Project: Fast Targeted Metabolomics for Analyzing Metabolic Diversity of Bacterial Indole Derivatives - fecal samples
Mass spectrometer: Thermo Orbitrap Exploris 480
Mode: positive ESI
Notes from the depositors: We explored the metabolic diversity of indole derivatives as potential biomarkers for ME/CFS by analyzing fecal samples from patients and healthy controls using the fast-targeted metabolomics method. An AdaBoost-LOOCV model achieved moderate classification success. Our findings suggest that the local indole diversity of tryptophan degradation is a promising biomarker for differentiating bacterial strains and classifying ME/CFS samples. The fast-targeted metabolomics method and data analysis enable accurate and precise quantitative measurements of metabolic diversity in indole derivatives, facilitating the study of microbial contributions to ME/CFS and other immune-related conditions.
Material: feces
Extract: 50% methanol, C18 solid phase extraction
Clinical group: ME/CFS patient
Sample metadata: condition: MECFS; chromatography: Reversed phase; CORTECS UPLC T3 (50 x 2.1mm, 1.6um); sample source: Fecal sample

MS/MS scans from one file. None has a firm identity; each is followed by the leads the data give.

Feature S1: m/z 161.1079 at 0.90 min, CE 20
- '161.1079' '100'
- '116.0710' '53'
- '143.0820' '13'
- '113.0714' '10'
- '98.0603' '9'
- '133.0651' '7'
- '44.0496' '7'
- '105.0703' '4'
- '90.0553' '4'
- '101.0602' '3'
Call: Ion C10H13N2+, likely [M+H]+ of C10H12N2; structure open.

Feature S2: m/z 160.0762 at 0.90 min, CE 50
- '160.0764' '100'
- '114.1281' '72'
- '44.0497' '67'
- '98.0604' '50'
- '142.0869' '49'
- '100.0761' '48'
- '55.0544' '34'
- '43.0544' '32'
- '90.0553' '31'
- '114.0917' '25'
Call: Ion formula C10H10NO+; adduct and structure open.

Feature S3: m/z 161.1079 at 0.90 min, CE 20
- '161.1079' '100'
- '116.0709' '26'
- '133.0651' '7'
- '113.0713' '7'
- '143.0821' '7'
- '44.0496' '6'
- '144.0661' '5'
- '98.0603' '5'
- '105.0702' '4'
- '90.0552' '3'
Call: Ion C10H13N2+, likely [M+H]+ of C10H12N2; structure open.

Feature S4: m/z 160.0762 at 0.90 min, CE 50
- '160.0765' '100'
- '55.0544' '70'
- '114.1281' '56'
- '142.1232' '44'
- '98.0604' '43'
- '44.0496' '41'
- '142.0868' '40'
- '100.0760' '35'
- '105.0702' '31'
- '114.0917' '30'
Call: Tentative composition C10H10NO+.

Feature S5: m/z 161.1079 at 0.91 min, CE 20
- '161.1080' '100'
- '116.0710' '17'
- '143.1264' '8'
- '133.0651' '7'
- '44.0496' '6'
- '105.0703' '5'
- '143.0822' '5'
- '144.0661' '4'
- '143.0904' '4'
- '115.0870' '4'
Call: Ion formula C10H13N2+; adduct and structure open. This scan alone may not settle the call.

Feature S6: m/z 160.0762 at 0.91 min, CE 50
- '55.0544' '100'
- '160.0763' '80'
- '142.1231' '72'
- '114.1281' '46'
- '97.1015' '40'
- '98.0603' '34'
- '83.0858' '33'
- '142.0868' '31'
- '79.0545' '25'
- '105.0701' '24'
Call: Tentative composition C10H10NO+.

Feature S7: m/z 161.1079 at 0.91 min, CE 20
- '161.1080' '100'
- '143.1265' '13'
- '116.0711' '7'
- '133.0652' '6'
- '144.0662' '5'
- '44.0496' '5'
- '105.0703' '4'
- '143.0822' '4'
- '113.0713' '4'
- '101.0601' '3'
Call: Ion formula C10H13N2+; adduct and structure open. This scan alone may not settle the call.

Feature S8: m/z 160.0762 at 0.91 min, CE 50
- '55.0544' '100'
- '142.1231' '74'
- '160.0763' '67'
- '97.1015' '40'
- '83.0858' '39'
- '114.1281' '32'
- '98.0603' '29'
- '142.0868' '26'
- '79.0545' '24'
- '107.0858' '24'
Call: Tentative composition C10H10NO+.
